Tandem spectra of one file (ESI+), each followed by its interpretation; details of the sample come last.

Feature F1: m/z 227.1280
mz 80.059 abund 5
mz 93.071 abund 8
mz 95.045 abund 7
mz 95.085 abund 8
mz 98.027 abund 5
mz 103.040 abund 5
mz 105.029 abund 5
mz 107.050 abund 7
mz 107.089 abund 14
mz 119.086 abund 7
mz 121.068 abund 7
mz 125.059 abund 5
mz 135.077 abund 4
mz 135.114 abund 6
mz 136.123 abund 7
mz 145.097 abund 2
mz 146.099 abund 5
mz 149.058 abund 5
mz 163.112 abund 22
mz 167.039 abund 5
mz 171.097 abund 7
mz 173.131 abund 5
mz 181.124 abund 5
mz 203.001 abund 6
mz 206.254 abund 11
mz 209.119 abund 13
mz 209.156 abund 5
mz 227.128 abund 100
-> Ion formula C12H19O4+; adduct and structure open. Retention 3.8 min.

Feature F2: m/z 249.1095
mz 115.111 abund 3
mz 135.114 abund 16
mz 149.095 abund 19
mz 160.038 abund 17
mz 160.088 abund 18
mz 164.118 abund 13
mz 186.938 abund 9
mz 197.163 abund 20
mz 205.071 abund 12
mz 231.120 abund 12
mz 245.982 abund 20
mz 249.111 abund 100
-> Ion formula C12H18NaO4+; adduct and structure open. Another ion of the same compound would help confirm this. Retention 3.8 min.

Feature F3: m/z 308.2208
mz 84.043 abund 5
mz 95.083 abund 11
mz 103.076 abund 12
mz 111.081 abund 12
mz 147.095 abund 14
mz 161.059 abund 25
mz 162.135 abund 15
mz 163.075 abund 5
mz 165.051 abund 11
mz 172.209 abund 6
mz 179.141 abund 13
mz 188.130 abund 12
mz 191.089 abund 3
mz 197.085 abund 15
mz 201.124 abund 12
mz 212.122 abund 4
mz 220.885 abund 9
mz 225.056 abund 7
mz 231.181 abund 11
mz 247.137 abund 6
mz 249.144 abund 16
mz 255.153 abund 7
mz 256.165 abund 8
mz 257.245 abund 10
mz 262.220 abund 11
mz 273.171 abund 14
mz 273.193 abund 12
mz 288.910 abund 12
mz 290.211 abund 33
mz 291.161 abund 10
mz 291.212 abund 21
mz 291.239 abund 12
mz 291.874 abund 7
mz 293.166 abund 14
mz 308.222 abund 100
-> Tentative composition C18H30NO3+. A better scan would help confirm this. Retention 3.8 min.

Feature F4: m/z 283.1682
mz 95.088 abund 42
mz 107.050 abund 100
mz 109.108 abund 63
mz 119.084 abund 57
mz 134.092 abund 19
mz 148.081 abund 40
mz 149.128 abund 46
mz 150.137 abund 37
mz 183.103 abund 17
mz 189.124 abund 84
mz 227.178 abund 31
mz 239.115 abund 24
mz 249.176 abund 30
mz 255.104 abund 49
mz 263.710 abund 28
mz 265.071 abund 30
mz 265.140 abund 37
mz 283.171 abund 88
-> Tentative composition C19H23O2+. A better scan would help confirm this. Some main peaks are unassigned, so the spectrum may be mixed. Retention 3.8 min.

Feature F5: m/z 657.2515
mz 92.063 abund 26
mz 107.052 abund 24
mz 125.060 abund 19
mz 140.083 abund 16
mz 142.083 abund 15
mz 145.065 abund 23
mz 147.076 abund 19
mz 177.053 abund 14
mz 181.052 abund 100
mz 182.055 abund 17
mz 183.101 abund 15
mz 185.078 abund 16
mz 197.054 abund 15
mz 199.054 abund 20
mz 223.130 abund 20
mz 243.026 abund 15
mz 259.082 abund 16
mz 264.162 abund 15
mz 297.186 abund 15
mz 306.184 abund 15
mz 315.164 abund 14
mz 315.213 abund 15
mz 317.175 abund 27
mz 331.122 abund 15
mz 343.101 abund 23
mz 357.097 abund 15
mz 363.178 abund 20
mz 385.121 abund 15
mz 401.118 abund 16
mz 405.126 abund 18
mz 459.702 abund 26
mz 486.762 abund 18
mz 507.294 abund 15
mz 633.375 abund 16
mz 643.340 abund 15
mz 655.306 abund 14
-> Tentative composition C34H41O13+. Another ion of the same compound would help confirm this. Some main peaks are unassigned, so the spectrum may be mixed. Retention 3.8 min.

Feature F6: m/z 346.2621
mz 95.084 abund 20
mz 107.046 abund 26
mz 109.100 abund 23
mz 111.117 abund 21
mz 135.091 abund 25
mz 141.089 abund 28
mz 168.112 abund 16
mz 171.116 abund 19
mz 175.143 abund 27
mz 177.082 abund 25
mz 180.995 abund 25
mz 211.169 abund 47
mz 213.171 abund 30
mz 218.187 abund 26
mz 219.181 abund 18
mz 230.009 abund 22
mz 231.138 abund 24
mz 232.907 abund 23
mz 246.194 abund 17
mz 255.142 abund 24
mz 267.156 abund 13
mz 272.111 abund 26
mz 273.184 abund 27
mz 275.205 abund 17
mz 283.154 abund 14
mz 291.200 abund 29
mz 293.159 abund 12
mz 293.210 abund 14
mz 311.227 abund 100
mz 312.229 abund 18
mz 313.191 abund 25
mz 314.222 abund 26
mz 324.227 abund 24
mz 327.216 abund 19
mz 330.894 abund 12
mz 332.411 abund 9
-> Tentative composition C18H36NO5+. A better scan would help confirm this. Some main peaks are unassigned, so the spectrum may be mixed. Retention 3.9 min.

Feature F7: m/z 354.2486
mz 95.084 abund 12
mz 103.076 abund 100 (C5H11O2+)
mz 131.068 abund 10
mz 133.099 abund 10
mz 147.102 abund 22 (C7H15O3+)
mz 150.105 abund 24
mz 153.039 abund 14 (C4H9O6+)
mz 155.841 abund 4
mz 157.988 abund 9
mz 181.049 abund 9
mz 183.101 abund 14 (C10H15O3+)
mz 191.133 abund 10
mz 197.032 abund 13
mz 226.044 abund 15
mz 233.787 abund 19
mz 237.106 abund 12
mz 243.116 abund 8
mz 266.954 abund 11
mz 275.163 abund 8
mz 281.067 abund 15
mz 289.143 abund 10
mz 295.198 abund 9
mz 301.174 abund 7
mz 307.221 abund 8
mz 314.124 abund 13
mz 318.206 abund 11
mz 321.110 abund 11
mz 330.114 abund 13
mz 331.209 abund 7
mz 335.211 abund 8
mz 338.341 abund 9
mz 352.209 abund 11
mz 354.250 abund 84 (precursor)
-> Tentative composition C16H36NO7+. The call may need more than this one scan. Confidence 0.68. Retention 3.9 min.

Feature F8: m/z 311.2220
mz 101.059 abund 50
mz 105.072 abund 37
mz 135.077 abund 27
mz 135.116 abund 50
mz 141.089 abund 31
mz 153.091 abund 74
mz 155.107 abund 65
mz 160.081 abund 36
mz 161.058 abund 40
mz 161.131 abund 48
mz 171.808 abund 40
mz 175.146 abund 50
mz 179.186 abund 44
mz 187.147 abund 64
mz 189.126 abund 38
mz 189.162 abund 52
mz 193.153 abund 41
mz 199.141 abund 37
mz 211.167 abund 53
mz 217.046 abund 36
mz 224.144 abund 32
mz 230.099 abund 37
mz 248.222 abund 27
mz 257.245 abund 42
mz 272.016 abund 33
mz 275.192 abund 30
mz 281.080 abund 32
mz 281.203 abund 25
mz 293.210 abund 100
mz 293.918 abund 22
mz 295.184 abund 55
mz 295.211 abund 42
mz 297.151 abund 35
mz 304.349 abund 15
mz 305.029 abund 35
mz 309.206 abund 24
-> Tentative composition C18H31O4+. Some main peaks are unassigned, so the spectrum may be mixed. Retention 3.9 min.

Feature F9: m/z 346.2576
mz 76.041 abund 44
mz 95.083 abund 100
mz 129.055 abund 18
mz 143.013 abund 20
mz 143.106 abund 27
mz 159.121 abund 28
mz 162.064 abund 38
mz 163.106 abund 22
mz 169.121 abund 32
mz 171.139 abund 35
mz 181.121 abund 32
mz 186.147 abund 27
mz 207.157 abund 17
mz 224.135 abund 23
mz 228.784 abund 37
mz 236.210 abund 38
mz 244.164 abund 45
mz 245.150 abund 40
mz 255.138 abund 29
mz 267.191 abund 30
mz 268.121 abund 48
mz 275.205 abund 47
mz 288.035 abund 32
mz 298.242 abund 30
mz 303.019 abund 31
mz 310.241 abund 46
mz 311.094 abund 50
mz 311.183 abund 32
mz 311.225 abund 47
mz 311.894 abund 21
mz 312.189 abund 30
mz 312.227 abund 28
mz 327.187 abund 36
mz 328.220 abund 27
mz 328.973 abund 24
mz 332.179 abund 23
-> Tentative composition C18H36NO5+. A better scan would help confirm this. Some main peaks are unassigned, so the spectrum may be mixed. Retention 4.0 min.

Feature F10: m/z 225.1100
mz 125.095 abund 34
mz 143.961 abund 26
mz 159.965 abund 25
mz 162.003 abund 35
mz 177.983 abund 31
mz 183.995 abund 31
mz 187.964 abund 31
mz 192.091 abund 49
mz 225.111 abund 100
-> Ion formula C10H18NaO4+; adduct and structure open. Another ion of the same compound would help confirm this. Some main peaks are unassigned, so the spectrum may be mixed. Retention 4.0 min.

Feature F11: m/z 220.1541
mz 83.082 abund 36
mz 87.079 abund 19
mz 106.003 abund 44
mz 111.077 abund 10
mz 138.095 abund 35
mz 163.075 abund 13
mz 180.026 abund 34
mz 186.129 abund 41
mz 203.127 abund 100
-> Ion formula C10H22NO4+; adduct and structure open. A better scan would help confirm this. Some main peaks are unassigned, so the spectrum may be mixed. Retention 4.0 min.

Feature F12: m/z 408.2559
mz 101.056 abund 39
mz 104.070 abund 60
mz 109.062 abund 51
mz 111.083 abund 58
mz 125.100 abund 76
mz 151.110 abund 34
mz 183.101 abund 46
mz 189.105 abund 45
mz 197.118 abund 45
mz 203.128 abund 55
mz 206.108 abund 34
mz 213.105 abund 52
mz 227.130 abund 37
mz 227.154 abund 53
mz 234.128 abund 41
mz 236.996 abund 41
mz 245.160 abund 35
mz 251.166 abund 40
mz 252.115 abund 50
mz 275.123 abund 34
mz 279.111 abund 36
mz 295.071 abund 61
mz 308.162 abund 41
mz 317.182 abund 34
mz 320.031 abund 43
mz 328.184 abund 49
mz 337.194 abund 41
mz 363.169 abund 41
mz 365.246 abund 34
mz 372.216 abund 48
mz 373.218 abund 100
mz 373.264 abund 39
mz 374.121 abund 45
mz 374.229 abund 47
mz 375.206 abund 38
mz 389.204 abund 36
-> Tentative composition C20H36F2NO5+. Another ion of the same compound would help confirm this. Some main peaks are unassigned, so the spectrum may be mixed. Retention 4.1 min.

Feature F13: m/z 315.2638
mz 81.069 abund 3
mz 101.060 abund 3
mz 130.060 abund 4
mz 183.079 abund 4
mz 185.866 abund 4
mz 186.118 abund 3
mz 212.201 abund 100 (C13H26NO+)
mz 212.249 abund 4
mz 213.206 abund 18
mz 214.226 abund 4
mz 263.949 abund 3
mz 315.263 abund 14 (precursor)
-> Ion formula C17H35N2O3+; adduct and structure open. A better scan would help confirm this. Confidence 0.97. Retention 4.1 min.
Possible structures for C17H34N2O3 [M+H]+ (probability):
2-[3-(decanoylamino)propyl-dimethylazaniumyl]acetate, CCCCCCCCCC(=O)NCCC[N+](C)(C)CC(=O)[O-]: 47%
none of these: 53%

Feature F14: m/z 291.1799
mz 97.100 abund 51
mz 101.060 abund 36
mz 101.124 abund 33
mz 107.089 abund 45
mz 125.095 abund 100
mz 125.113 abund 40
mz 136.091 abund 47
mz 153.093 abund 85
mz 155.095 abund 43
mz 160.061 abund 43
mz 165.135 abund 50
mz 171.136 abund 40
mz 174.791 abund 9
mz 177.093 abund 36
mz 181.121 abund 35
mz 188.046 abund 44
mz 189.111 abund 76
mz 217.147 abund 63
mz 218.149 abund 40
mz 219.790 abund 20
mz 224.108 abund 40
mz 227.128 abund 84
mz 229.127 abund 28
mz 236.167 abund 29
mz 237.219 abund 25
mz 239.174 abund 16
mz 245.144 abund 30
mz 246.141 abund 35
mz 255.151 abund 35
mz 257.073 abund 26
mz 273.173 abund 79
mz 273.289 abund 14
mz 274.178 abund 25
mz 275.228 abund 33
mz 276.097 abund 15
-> Tentative composition C14H27O6+. Some main peaks are unassigned, so the spectrum may be mixed. Retention 4.1 min.

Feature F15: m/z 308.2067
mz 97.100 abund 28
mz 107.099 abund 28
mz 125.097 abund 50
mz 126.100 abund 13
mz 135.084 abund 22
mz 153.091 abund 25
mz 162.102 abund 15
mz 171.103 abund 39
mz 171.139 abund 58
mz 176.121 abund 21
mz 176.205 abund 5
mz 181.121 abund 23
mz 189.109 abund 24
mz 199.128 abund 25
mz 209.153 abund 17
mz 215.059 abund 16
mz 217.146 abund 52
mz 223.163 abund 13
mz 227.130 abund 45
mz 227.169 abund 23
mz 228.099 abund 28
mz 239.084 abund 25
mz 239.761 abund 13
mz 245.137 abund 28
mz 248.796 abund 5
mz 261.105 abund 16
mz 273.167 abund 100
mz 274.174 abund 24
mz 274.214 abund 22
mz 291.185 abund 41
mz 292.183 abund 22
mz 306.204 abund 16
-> Tentative composition C14H30NO6+. Retention 4.1 min.

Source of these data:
Organism or sample type: Homo sapiens
Mass spectrometer: maXis
Material: skin swab, Face
Method: C18 positive ESI, maXis Q-TOF
Clinical group: healthy
Time: week 5.5
Treatment: common beauty products applied
Title: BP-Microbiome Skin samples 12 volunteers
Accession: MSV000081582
